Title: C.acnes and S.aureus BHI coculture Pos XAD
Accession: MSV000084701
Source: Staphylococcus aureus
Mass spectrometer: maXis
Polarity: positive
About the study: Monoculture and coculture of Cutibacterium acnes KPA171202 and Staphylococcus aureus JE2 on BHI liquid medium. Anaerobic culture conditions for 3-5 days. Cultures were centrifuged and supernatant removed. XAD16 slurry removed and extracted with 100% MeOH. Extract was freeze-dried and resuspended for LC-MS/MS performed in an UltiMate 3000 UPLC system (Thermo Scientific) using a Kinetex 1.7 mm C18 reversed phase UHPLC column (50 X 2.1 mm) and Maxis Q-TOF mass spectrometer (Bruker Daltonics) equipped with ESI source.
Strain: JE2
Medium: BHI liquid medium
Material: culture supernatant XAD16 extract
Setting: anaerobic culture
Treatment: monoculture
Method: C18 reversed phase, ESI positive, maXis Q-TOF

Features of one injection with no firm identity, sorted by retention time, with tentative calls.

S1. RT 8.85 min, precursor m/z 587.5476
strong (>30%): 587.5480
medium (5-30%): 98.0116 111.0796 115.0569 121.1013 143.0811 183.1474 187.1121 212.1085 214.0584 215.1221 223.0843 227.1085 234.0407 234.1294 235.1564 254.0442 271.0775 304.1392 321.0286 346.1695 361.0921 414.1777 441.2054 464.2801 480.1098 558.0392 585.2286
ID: Best ion formula, uncertain: C36H72N2NaO2+. This ion alone may not settle the call.

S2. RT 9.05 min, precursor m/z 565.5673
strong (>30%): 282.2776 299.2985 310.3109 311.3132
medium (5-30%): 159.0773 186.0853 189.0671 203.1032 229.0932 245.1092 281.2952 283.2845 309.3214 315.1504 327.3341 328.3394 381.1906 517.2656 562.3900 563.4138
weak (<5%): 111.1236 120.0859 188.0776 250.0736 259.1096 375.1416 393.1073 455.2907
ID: Likely N-[2-(hexadecanoylamino)ethyl]octadecanamide, CCCCCCCCCCCCCCCCCC(=O)NCCNC(=O)CCCCCCCCCCCCCCC or a close isomer (C36H72N2O2, [M+H]+). Class: Fatty Acyls. This scan alone may not settle the call.
Fragment ions: 327.3341: C20H43N2O+; 310.3109: C20H40NO+; 282.2776: C18H36NO+; 281.2952: C18H37N2+
Ranked candidates for C36H72N2O2 [M+H]+: N-[2-(hexadecanoylamino)ethyl]octadecanamide, CCCCCCCCCCCCCCCCCC(=O)NCCNC(=O)CCCCCCCCCCCCCCC (72%); other (28%)

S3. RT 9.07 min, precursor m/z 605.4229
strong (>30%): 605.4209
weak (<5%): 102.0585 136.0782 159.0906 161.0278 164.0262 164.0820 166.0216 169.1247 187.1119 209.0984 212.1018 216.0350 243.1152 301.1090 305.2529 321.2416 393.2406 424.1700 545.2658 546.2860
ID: Best ion formula, uncertain: C30H62NaO10+. This ion alone may not settle the call.

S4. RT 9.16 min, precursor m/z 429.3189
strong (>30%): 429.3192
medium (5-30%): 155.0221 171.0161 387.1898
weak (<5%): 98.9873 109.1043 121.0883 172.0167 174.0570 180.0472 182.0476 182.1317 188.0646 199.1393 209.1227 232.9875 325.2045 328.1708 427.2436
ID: Best ion formula, uncertain: C22H46NaO6+. This ion alone may not settle the call.

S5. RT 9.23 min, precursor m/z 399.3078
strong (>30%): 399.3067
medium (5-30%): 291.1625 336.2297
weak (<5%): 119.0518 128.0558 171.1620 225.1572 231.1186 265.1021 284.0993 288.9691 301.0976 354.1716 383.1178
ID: Best ion formula, uncertain: C21H44NaO5+. This ion alone may not settle the call.

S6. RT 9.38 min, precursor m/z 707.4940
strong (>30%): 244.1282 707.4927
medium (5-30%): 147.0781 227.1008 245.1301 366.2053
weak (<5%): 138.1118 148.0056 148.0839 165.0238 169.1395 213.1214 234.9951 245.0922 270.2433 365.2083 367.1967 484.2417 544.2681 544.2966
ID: Best ion formula, uncertain: C35H72NaO12+. This ion alone may not settle the call.

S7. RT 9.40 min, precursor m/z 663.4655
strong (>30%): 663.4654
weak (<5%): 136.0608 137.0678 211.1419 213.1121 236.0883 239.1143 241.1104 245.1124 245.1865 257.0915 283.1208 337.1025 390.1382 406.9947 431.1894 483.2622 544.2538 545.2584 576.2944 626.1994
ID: Best ion formula, uncertain: C33H68NaO11+. This ion alone may not settle the call.

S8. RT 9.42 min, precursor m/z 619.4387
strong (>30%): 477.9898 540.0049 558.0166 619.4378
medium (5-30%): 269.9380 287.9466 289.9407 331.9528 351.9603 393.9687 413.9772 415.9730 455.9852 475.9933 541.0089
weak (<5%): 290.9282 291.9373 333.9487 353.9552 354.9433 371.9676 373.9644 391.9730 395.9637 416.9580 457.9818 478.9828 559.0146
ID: Best ion formula, uncertain: C31H64NaO10+. This ion alone may not settle the call. Much of the strong signal is not assigned to this ion.
